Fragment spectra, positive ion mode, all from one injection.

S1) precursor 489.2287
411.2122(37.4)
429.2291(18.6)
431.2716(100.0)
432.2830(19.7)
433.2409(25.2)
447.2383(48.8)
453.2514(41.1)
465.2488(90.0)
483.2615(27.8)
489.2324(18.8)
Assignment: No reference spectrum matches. No formula scored well. Neutral losses: HCl to 453.2514. RT 4.8 min.

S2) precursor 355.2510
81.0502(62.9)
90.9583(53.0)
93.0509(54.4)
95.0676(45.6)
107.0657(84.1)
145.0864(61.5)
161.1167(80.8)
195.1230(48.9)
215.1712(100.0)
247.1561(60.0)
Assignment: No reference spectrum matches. No formula scored well. By mass alone: 145.0864 C7H13O3+. RT 6.1 min.

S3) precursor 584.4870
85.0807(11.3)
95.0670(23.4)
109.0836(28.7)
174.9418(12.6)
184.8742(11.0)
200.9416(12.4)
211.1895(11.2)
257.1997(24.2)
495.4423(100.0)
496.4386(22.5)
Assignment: Ion formula probably C34H66NO6+. RT 6.8 min.
Assigned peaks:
496.4386: C30H58NO4+ (C4H8O2 lost)
495.4423: C31H59O4+ (C3H7NO2 lost)

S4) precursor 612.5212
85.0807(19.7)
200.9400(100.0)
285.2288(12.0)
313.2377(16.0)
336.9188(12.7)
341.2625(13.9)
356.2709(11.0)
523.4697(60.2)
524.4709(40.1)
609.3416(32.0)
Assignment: Ion formula probably C36H70NO6+. Much of the strong signal is not assigned to this ion. RT 7.0 min.

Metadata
Mass spectrometer: maXis
Sample: time: 72 h anaerobic incubation; extract: methanol; medium: reinforced clostridial medium with bile salts; run type: medium control; method: polar C18 reverse phase, positive ESI, maXis Q-ToF; strain: Gardnerella vaginalis JCP7276
Study: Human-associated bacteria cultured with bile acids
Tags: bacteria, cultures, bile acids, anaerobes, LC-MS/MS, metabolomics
